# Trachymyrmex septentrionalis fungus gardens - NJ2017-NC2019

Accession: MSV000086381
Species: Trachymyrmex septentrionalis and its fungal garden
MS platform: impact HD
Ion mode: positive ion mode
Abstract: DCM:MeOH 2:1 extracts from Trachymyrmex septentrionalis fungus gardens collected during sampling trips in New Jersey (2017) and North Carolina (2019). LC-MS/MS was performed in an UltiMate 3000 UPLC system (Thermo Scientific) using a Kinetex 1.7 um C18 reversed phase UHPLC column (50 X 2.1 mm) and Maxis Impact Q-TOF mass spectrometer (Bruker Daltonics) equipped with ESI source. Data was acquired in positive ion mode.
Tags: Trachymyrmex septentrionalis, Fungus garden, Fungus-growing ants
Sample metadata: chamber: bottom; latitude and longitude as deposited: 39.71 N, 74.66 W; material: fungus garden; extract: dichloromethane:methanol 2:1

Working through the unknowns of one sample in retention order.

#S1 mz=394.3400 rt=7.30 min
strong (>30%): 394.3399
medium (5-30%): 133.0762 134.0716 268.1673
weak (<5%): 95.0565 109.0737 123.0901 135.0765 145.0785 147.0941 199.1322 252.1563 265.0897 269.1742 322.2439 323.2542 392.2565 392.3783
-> By mass alone: 134.0716 C7H8N3+, 133.0762 C8H9N2+. No formula scored well. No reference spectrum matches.

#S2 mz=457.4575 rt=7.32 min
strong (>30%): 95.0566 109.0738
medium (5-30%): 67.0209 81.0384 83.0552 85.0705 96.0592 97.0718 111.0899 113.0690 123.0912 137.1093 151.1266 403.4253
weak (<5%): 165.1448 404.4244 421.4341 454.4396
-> Losses from the precursor: 3 H2O to 403.4253. By mass alone: 123.0912 C7H11N2+. No formula scored well. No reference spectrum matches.

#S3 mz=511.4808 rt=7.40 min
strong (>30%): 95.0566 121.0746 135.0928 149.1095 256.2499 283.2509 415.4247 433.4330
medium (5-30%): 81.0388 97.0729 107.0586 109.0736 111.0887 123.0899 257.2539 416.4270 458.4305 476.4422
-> Losses from the precursor: H2O + NH3 to 476.4422, C6H6 to 433.4330. No formula scored well. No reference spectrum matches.

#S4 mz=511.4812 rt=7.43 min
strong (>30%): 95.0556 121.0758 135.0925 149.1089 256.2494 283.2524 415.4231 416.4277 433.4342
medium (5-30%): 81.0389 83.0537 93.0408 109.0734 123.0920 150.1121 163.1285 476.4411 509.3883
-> Losses from the precursor: C6H6 to 433.4342. By mass alone: 123.0920 C7H11N2+, 121.0758 C7H9N2+. No formula scored well. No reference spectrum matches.

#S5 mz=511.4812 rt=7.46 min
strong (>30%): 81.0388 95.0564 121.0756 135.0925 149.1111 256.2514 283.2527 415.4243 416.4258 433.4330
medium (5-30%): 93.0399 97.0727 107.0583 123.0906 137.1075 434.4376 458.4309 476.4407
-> Losses from the precursor: C6H6 to 433.4330. By mass alone: 137.1075 C8H13N2+, 121.0756 C7H9N2+. No formula scored well. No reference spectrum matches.

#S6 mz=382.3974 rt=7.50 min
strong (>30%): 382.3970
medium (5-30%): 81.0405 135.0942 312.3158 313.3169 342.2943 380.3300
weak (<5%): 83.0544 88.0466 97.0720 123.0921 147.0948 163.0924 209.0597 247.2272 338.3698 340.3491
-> Losses from the precursor: C3H6 to 340.3491. By mass alone: 123.0921 C7H11N2+. No formula scored well. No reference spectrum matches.

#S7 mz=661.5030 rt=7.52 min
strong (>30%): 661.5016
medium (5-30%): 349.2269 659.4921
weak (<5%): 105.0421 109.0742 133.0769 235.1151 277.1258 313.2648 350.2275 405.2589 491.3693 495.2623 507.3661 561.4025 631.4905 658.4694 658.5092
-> Losses from the precursor: CH2O to 631.4905. No formula scored well. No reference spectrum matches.

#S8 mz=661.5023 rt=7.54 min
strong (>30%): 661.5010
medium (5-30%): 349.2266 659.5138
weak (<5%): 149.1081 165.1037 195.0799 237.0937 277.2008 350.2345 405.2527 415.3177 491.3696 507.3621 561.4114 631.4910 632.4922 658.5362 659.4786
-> Losses from the precursor: CH2O to 631.4910. No formula scored well. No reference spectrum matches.

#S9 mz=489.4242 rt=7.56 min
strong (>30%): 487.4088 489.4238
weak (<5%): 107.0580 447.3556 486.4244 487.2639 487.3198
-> Candidate ion formulas, none certain: C31H57N2S+, score 0.09. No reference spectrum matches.

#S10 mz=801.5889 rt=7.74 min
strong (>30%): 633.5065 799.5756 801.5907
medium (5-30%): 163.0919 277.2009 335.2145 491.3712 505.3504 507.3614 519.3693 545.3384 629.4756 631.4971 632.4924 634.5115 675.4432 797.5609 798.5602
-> No formula scored well. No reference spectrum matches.

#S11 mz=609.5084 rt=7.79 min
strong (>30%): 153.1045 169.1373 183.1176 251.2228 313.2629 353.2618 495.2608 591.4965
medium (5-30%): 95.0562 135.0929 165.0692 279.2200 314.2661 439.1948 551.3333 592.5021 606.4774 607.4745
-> Losses from the precursor: H2O to 591.4965. No formula scored well. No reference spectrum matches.

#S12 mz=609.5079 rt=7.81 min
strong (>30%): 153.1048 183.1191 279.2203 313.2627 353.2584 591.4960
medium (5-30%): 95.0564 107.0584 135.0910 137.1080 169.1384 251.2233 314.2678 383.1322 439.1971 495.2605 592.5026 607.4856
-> Losses from the precursor: H2O to 591.4960. No formula scored well. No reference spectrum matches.

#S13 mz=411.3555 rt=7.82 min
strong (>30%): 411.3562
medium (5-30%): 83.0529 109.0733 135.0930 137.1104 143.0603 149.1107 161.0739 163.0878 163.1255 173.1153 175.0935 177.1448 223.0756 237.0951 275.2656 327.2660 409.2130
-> By mass alone: 143.0603 C9H7N2+. No formula scored well. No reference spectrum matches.

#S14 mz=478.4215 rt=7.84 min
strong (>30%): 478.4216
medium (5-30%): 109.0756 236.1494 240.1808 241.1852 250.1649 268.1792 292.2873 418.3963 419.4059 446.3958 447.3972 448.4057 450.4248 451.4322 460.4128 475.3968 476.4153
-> Losses from the precursor: CO to 450.4248. By mass alone: 109.0756 C6H9N2+. No formula scored well. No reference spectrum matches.

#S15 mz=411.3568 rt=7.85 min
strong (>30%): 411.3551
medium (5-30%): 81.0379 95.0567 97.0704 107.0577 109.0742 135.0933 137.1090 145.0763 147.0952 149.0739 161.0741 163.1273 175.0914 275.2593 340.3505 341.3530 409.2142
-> By mass alone: 145.0763 C9H9N2+. No formula scored well. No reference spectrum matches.
